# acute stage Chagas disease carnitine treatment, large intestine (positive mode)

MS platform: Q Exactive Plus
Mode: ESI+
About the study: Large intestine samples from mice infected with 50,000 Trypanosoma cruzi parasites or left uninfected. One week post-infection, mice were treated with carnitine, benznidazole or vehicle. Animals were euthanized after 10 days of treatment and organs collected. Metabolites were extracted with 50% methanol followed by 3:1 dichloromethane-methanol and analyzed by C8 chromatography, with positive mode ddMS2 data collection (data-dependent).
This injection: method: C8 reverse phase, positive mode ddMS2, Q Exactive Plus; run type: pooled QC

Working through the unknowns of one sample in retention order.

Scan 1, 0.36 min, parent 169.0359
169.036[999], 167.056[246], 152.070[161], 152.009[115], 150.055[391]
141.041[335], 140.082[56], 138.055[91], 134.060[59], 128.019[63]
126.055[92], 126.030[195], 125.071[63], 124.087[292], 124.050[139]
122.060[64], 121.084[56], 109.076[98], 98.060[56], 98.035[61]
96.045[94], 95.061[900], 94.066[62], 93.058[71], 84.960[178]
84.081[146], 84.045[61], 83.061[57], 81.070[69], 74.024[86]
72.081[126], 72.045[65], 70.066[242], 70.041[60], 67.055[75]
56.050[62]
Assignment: The ion is C5H5N4O3+. Much of the strong signal is not assigned to this ion.

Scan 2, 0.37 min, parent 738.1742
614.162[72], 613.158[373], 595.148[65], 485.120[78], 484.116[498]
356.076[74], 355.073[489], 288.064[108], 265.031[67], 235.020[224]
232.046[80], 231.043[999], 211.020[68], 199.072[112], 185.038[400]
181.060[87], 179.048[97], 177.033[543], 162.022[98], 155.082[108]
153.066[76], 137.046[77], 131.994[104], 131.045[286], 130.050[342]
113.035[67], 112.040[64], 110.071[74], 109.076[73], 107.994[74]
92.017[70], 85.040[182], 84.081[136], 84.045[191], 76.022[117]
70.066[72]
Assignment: Fragments with one fitting formula: 130.050 C5H8NO3+, 113.035 C4H5N2O2+, 112.040 C5H6NO2+, 110.071 C5H8N3+, 109.076 C6H9N2+, 85.040 C3H5N2O+, 84.081 C5H10N+, 84.045 C4H6NO+, 70.066 C4H8N+. Often a marker: 84.045 (glutamate or glutamine fragment); isomers are possible. No confident formula. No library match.

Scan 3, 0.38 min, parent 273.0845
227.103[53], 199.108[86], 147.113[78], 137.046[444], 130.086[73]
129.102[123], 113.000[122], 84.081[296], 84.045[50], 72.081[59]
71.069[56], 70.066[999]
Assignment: Ion formula probably C10H9N8O2+. Another ion of the same compound would help confirm this.

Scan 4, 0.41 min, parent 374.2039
374.202[64] precursor, 338.099[81], 260.197[43] C12H26N3O3+, 260.161[112] C11H22N3O4+, 229.118[46]
204.134[100] C8H18N3O3+, 201.123[95] C9H17N2O3+, 189.123[300] C8H17N2O3+, 175.119[44] C6H15N4O2+, 147.113[205] C6H15N2O2+
143.118[150] C7H15N2O+, 141.102[42] C7H13N2O+, 132.102[44] C6H14NO2+, 130.086[213] C6H12NO2+, 130.050[65] C5H8NO3+
129.102[350] C6H13N2O+, 128.046[49] C4H6N3O2+, 126.091[474] C7H12NO+, 125.047[127] C6H7NO2+•, 120.045[87] C7H6NO+
116.071[50] C5H10NO2+, 115.050[42] C4H7N2O2+, 110.035[41] C4H4N3O+, 102.055[64] C4H8NO2+, 87.056[61] C3H7N2O+
86.097[463] C5H12N+, 85.084[46], 84.081[999] C5H10N+, 84.045[203] C4H6NO+, 72.081[202] C4H10N+
70.066[469] C4H8N+, 56.050[60] C3H6N+
Assignment: Ion formula probably C15H28N5O6+. Estimated probability 0.65.

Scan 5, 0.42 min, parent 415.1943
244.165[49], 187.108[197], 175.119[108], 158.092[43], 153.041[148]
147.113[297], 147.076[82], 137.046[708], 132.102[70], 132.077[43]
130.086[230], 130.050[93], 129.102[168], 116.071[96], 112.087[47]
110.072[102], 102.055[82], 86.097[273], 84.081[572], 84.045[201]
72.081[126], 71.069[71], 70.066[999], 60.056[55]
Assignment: Fragments with one fitting formula: 147.113 C6H15N2O2+, 147.076 C5H11N2O3+, 130.050 C5H8NO3+, 116.071 C5H10NO2+, 110.072 C5H8N3+, 102.055 C4H8NO2+, 86.097 C5H12N+, 84.081 C5H10N+, 84.045 C4H6NO+, 72.081 C4H10N+, 70.066 C4H8N+. Often a marker: 86.097 (leucine or isoleucine immonium), 84.081 (lysine or pipecolate immonium), 84.045 (glutamate or glutamine fragment); isomers are possible. Formula candidates: C16H27N6O7+ 0.14. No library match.

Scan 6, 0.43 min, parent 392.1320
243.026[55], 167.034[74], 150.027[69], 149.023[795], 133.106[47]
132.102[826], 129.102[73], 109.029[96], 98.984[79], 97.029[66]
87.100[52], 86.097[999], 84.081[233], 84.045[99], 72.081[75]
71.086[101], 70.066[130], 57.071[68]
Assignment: Fragments with one fitting formula: 97.029 C5H5O2+, 86.097 C5H12N+, 84.081 C5H10N+, 84.045 C4H6NO+, 72.081 C4H10N+, 71.086 C5H11+, 70.066 C4H8N+, 57.071 C4H9+. Often a marker: 86.097 (leucine or isoleucine immonium), 84.081 (lysine or pipecolate immonium); isomers are possible. No confident formula. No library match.

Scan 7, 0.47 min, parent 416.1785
285.083[47], 188.111[115] C9H18NOS+, 187.108[200] C8H15N2O3+, 175.119[101] C6H15N4O2+, 158.092[45] C6H12N3O2+
153.041[497], 147.113[94] C6H15N2O2+, 137.046[156], 132.102[94] C6H14NO2+, 130.087[75] C6H12NO2+
129.102[193] C6H13N2O+, 116.071[87] C5H10NO2+, 112.051[42] C4H6N3O+, 110.072[84] C5H8N3+, 102.055[74] C4H8NO2+
86.097[288] C5H12N+, 84.081[387] C5H10N+, 84.045[165] C4H6NO+, 72.081[177] C4H10N+, 71.069[124]
70.066[999] C4H8N+, 60.045[41] C2H6NO+
Assignment: Ion formula probably C17H30N5O3S2+. Another ion of the same compound would help confirm this. Estimated probability 0.73.

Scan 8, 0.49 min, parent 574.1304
348.070[41], 136.062[999], 129.102[47] C6H13N2O+, 112.051[212] C4H6N3O+, 97.029[296] C5H5O2+
84.081[84] C5H10N+, 70.066[136] C4H8N+
Assignment: Ion C19H25N7O12P+, likely [M+H]+ of C19H24N7O12P; structure open. Estimated probability 0.96.
Possible structures for C19H24N7O12P [M+H]+ (probability): Nc1ncnc2c1ncn2C1OC(CO)C(OP(=O)(O)OCC2OC(n3ccc(=O)[nH]c3=O)C(O)C2O)C1O (0.25); Uridylyladenosine, Nc1ncnc2c1ncn2C1OC(COP(=O)(O)OC2C(CO)OC(n3ccc(=O)[nH]c3=O)C2O)C(O)C1O (0.17); other (0.58)

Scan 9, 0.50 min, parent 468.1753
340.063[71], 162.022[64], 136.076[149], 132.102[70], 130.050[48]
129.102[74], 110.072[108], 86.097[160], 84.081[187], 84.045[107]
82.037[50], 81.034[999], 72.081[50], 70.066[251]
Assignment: Fragments with one fitting formula: 110.072 C5H8N3+, 86.097 C5H12N+, 84.081 C5H10N+, 84.045 C4H6NO+, 81.034 C5H5O+, 70.066 C4H8N+. Often a marker: 86.097 (leucine or isoleucine immonium), 84.081 (lysine or pipecolate immonium), 70.066 (proline immonium); isomers are possible. No confident formula. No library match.

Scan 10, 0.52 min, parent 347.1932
243.134[66] C11H19N2O4+, 229.118[64] C10H17N2O4+, 215.139[78] C10H19N2O3+, 201.123[122] C9H17N2O3+, 199.144[58] C10H19N2O2+
173.128[335] C8H17N2O2+, 171.149[66] C9H19N2O+, 152.057[85], 147.113[72] C6H15N2O2+, 147.076[749] C5H11N2O3+
136.062[999], 130.086[91] C6H12NO2+, 130.050[505] C5H8NO3+, 129.102[325] C6H13N2O+, 116.071[94] C5H10NO2+
110.072[108] C5H8N3+, 106.050[69] C3H8NO3+, 102.055[154] C4H8NO2+, 101.071[92] C4H9N2O+, 93.070[52] C7H9+
88.040[70] C3H6NO2+, 87.056[99] C3H7N2O+, 86.097[676] C5H12N+, 85.029[52] C4H5O2+, 84.081[760] C5H10N+
84.045[580] C4H6NO+, 81.070[65] C6H9+, 81.034[211] C5H5O+, 74.061[140] C3H8NO+, 72.081[855] C4H10N+
70.066[567] C4H8N+, 69.071[48] C5H9+, 67.055[57] C5H7+, 60.045[228] C2H6NO+, 56.050[100] C3H6N+
55.055[88] C4H7+
Assignment: The ion is C14H27N4O6+. Estimated probability 0.96.

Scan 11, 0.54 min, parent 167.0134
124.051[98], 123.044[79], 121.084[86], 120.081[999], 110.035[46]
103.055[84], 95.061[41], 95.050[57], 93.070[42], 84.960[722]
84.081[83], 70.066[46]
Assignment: Likely calcium adduct ion: CaC5H7N2O2+. This scan alone may not settle the call. Estimated probability 0.84.

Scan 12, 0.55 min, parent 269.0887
182.081[56] C9H12NO3+ (CHN3O2 lost), 155.081[50] C7H11N2O2+, 153.041[55] C5H5N4O2+, 152.057[131] C4H10NO5+, 137.046[999] C5H5N4O+
136.076[68] C8H10NO+, 136.062[94], 129.102[66], 127.087[70] C6H11N2O+, 121.048[40]
120.081[194] C8H10N+, 120.045[244] C7H6NO+, 110.072[183] C5H8N3+, 86.097[76], 84.081[230] C5H10N+
84.045[70] C4H6NO+, 72.081[41] C4H10N+, 70.066[376] C4H8N+, 60.045[98] C2H6NO+
Assignment: Tentatively Inosine, O=c1nc[nH]c2c1ncn2C1OC(CO)C(O)C1O (C10H12N4O5, [M+H]+). Class: Purine nucleosides. Estimated probability 0.57.
Possible structures for C10H12N4O5 [M+H]+ (probability): Inosine, O=c1nc[nH]c2c1ncn2C1OC(CO)C(O)C1O (0.57); Allopurinol riboside, OCC1OC(n2ncc3c(O)ncnc32)C(O)C1O (0.16); other (0.27)

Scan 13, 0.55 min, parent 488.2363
486.286[163], 355.160[43] C15H23N4O6+, 244.128[86], 226.119[121] C10H16N3O3+, 209.092[50]
187.108[54] C8H15N2O3+, 175.119[43] C6H15N4O2+, 130.087[41] C6H12NO2+, 129.102[799] C6H13N2O+, 126.091[61] C7H12NO+
116.071[85] C5H10NO2+, 110.071[55] C5H8N3+, 102.055[75] C4H8NO2+, 88.040[85] C3H6NO2+, 86.097[158] C5H12N+
85.084[52], 84.081[999] C5H10N+, 84.045[139] C4H6NO+, 81.034[84] C5H5O+, 74.061[47] C3H8NO+
72.081[182] C4H10N+, 70.066[560] C4H8N+, 60.045[84] C2H6NO+, 56.050[61] C3H6N+
Assignment: [M+H]+ of C20H33N5O9; probably Ac-SDKP, CC(=O)NC(CO)C(=O)NC(CC(=O)O)C(=O)NC(CCCCN)C(=O)N1CCCC1C(=O)O or a near isomer. Class: Polypeptides. Estimated probability 0.71.
Possible structures for C20H33N5O9 [M+H]+ (probability): Ac-SDKP, CC(=O)NC(CO)C(=O)NC(CC(=O)O)C(=O)NC(CCCCN)C(=O)N1CCCC1C(=O)O (0.71); other (0.29)

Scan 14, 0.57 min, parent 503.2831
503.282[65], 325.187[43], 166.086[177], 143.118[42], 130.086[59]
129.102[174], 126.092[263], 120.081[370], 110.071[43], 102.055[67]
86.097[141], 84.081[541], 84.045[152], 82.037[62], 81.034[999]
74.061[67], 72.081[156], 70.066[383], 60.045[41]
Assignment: Fragments with one fitting formula: 120.081 C8H10N+, 102.055 C4H8NO2+, 86.097 C5H12N+, 84.081 C5H10N+, 84.045 C4H6NO+, 81.034 C5H5O+, 74.061 C3H8NO+, 72.081 C4H10N+, 70.066 C4H8N+. Often a marker: 120.081 (phenylalanine immonium), 84.081 (lysine or pipecolate immonium), 84.045 (glutamate or glutamine fragment); isomers are possible. No confident formula. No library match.

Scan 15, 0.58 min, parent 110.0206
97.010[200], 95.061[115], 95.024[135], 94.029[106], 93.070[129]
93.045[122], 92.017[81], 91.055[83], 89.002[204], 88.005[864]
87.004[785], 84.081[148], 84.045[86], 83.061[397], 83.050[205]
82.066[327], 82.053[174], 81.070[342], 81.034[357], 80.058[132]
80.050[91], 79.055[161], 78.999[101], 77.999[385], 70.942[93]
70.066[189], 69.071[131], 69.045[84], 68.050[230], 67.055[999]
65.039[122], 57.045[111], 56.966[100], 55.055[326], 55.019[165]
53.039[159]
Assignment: Likely magnesium adduct ion: MgC2H4N3O+. This scan alone may not settle the call. Estimated probability 0.89.

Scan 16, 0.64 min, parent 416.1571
414.276[99], 251.077[85] C10H11N4O4+, 244.165[42], 204.085[57], 187.107[132] C8H15N2O3+
166.086[61] C9H12NO2+, 155.081[57], 144.065[57] C6H10NO3+, 137.046[999], 130.050[69] C5H8NO3+
129.102[349] C6H13N2O+, 129.066[40] C5H9N2O2+, 127.087[48] C6H11N2O+, 126.055[101] C6H8NO2+, 120.081[176] C8H10N+
116.071[128] C5H10NO2+, 112.087[44] C5H10N3+, 112.051[85] C4H6N3O+, 110.072[158] C5H8N3+, 102.055[68] C4H8NO2+
101.071[52] C4H9N2O+, 86.097[220] C5H12N+, 84.081[671] C5H10N+, 84.045[226] C4H6NO+, 81.034[53] C5H5O+
74.061[83] C3H8NO+, 72.081[220] C4H10N+, 71.069[46], 70.066[914] C4H8N+, 60.045[51] C2H6NO+
56.050[46] C3H6N+
Assignment: Ion formula probably C19H22N5O6+. Estimated probability 0.55.
Possible structures for C19H21N5O6 [M+H]+ (probability): NC(Cc1ccccc1)C(=O)OCC1OC(n2cnc3c(=O)[nH]cnc32)C(O)C1O (0.35); other (0.65)
